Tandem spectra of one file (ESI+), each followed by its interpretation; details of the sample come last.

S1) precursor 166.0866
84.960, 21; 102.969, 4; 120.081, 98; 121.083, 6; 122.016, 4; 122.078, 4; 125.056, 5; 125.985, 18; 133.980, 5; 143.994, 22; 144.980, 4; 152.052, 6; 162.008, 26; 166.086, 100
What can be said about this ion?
Likely Phenylalanine, NC(Cc1ccccc1)C(=O)O (C9H11NO2, [M+H]+). Confidence 0.88. Observed at 0.7 min.
Chance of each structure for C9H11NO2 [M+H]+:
  Phenylalanine, NC(Cc1ccccc1)C(=O)O, p=0.88
  none of these, p=0.12
Fragment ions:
  166.086: precursor
  120.081: C8H10N+ phenylalanine immonium

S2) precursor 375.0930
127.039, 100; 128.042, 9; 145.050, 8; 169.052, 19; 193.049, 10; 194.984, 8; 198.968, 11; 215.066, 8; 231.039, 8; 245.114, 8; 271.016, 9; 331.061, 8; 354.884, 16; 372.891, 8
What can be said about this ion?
Likely formula C15H18O11 ([M+H]+, ion C15H19O11+). This scan alone may not settle the call. Confidence 0.76. Observed at 1.0 min.
Fragment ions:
  193.049: C10H9O4+
  145.050: C6H9O4+
  127.039: C6H7O3+

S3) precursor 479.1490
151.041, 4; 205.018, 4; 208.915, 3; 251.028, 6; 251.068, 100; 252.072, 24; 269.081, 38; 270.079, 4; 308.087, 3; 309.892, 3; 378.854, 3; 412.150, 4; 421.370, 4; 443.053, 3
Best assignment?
Best ion formula, uncertain: C28H24NaO6+. This spectrum alone may not be enough to confirm it. Confidence 0.61. Observed at 0.6 min.

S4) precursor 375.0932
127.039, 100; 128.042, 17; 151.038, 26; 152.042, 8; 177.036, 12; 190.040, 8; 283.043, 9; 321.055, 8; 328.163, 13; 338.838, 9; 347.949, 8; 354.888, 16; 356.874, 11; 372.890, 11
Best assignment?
Likely formula C15H18O11 ([M+H]+, ion C15H19O11+). This scan alone may not settle the call. Confidence 0.76. Observed at 1.0 min.
Fragment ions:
  283.043: C12H11O8+ (C3H8O3 lost)
  151.038: C8H7O3+
  127.039: C6H7O3+

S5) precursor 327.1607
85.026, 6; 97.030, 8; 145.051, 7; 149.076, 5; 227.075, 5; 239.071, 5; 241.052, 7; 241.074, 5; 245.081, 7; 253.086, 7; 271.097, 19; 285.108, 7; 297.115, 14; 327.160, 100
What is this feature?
The ion is C20H23O4+. This scan alone may not settle the call. Observed at 0.6 min.

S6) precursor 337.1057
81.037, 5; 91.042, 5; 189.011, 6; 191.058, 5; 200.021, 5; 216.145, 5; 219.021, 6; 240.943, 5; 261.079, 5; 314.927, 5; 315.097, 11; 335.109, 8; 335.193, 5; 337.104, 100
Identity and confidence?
Best ion formula, uncertain: C18H18NaO5+. Another ion of the same compound would help confirm this. Observed at 1.0 min.

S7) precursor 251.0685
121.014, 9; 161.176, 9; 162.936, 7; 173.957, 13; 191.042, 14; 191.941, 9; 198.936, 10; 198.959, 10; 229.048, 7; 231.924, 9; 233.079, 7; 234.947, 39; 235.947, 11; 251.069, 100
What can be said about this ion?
The ion is C14H12NaO3+. Another ion of the same compound would help confirm this. Observed at 1.0 min.

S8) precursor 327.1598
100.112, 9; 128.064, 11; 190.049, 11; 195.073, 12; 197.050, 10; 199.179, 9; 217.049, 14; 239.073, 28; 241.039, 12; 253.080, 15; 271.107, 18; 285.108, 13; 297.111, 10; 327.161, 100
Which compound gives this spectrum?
The ion is C20H23O4+. This scan alone may not settle the call. Much of the strong signal is not assigned to this ion. Observed at 0.7 min.

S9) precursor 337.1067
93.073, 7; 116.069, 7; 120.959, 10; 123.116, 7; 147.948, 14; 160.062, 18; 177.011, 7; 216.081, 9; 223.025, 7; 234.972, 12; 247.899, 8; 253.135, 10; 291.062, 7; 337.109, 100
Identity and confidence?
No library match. No confident formula. Small ions: 116.069 C5H10NO2+. Observed at 0.7 min.

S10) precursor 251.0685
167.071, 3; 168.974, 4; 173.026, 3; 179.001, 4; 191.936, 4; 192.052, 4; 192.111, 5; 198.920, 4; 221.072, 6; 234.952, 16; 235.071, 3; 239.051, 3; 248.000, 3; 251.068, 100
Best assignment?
The ion is C14H12NaO3+. Another ion of the same compound would help confirm this. Observed at 1.0 min.

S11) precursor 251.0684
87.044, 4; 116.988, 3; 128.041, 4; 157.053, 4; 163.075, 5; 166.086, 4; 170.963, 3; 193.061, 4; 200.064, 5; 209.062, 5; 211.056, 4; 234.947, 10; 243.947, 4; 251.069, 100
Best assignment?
The ion is C14H12NaO3+. Another ion of the same compound would help confirm this. Observed at 1.0 min.

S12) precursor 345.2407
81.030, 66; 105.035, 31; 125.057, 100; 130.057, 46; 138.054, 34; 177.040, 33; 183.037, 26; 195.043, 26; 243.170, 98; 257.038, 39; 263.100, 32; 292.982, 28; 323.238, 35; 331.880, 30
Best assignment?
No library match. No confident formula. Observed at 0.7 min.

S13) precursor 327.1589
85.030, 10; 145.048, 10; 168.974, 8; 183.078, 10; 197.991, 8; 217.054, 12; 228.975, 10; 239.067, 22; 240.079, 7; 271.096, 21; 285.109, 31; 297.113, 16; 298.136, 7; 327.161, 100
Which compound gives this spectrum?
Best ion formula, uncertain: C20H23O4+. Observed at 0.5 min.

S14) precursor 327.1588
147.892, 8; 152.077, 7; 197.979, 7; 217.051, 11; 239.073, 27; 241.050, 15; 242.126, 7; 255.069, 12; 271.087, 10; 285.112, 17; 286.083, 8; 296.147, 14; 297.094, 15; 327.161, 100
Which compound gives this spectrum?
The ion is C20H23O4+. This scan alone may not settle the call. Observed at 0.6 min.

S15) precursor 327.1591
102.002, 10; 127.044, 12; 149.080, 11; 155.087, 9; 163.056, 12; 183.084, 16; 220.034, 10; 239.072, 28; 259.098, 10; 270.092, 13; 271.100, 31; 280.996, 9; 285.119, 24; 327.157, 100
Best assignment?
The ion is C20H23O4+. This scan alone may not settle the call. Observed at 0.5 min.

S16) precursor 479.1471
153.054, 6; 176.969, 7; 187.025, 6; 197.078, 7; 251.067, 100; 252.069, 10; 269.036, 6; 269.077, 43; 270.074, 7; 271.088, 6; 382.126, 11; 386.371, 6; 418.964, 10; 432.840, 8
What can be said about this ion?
The ion is C28H24NaO6+. This scan alone may not settle the call. Confidence 0.97. Observed at 0.7 min.
Fragment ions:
  269.077: C14H14NaO4+
  251.067: C14H12NaO3+
  197.078: C8H14NaO4+

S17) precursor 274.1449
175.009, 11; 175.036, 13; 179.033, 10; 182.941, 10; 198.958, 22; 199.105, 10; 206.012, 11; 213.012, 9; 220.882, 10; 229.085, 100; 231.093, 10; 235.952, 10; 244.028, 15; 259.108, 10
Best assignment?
Best ion formula, uncertain: C16H20NO3+. This scan alone may not settle the call. Much of the strong signal is not assigned to this ion. Observed at 1.0 min.

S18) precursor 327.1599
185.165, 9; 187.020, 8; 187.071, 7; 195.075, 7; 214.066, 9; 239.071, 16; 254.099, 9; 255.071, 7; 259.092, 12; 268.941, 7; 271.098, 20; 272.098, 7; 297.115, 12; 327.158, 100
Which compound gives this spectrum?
Best ion formula, uncertain: C20H23O4+. Observed at 0.7 min.

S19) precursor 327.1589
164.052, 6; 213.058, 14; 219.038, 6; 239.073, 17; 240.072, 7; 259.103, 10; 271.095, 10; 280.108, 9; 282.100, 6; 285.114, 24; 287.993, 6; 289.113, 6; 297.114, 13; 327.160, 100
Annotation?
The ion is C20H23O4+. This scan alone may not settle the call. Observed at 0.7 min.

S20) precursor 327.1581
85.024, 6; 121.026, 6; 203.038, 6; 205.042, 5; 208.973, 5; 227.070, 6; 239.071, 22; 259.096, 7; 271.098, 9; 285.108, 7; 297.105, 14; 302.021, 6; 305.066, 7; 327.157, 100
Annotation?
Best ion formula, uncertain: C20H23O4+. Observed at 0.6 min.

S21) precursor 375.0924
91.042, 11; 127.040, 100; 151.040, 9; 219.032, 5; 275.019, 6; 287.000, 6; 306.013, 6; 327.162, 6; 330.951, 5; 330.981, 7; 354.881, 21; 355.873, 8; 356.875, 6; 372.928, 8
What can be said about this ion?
Best ion formula, uncertain: C15H19O11+. This scan alone may not settle the call. Confidence 0.82. Observed at 1.0 min.
Fragment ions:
  275.019: C13H7O7+
  151.040: C8H7O3+
  127.040: C6H7O3+

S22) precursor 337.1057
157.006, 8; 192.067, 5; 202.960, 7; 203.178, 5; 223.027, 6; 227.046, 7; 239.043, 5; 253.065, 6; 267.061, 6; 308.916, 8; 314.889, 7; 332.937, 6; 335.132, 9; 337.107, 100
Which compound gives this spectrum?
Best ion formula, uncertain: C16H21N2O2S2+. This scan alone may not settle the call. Observed at 0.7 min.

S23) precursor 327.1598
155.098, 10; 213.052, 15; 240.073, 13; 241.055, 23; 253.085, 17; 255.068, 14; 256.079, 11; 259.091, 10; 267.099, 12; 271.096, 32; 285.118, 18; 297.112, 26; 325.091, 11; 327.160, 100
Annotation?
Best ion formula, uncertain: C20H23O4+. Observed at 0.8 min.

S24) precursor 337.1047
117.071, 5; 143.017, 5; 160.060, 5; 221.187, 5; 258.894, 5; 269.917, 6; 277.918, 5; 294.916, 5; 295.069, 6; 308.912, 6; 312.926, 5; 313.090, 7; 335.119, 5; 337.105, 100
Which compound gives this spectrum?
Best ion formula, uncertain: C18H18NaO5+. Another ion of the same compound would help confirm this. Observed at 0.8 min.

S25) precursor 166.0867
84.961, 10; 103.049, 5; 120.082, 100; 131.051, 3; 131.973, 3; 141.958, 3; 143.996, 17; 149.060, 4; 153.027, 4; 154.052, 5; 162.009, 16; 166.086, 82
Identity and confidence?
Likely Phenylalanine, NC(Cc1ccccc1)C(=O)O (C9H11NO2, [M+H]+). This scan alone may not settle the call. Confidence 0.84. Observed at 0.8 min.
Chance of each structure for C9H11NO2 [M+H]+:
  Phenylalanine, NC(Cc1ccccc1)C(=O)O, p=0.84
  none of these, p=0.16
Fragment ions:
  166.086: precursor
  149.060: C9H9O2+ (NH3 lost)
  120.082: C8H10N+ phenylalanine immonium

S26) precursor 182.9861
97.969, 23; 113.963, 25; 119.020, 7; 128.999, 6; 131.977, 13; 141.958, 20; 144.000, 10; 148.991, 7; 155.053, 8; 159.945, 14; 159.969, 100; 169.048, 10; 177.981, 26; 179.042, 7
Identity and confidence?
Reads as inorganic or metal-containing ion. Confidence 0.80. Observed at 0.6 min.

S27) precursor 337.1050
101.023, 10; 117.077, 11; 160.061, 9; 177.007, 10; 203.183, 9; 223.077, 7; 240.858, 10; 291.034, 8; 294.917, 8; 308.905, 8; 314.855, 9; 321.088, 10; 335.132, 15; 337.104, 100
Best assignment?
Best ion formula, uncertain: C18H18NaO5+. Another ion of the same compound would help confirm this. Observed at 0.8 min.

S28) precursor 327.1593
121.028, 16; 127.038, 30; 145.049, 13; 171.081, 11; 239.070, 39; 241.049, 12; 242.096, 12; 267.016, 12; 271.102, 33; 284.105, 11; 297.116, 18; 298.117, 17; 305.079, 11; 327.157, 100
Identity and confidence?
Best ion formula, uncertain: C20H23O4+. Observed at 0.6 min.

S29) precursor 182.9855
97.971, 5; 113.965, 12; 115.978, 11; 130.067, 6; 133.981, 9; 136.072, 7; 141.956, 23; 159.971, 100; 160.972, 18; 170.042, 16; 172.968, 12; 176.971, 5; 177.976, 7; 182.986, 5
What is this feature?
Reads as inorganic or metal-containing ion. Confidence 0.80. Observed at 0.7 min.

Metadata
Organism: Citrus sinensis
Instrument: maXis 4G
Study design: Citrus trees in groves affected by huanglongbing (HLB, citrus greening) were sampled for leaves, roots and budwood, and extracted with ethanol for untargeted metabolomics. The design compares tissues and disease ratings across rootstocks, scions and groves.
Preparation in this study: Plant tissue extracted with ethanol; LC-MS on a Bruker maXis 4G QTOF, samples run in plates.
Run details: hlb disease rating: 2.5; strain: Parson Brown; genotype: rootstock: Sour Orange; material: Budwood; health: Survivor
Dataset: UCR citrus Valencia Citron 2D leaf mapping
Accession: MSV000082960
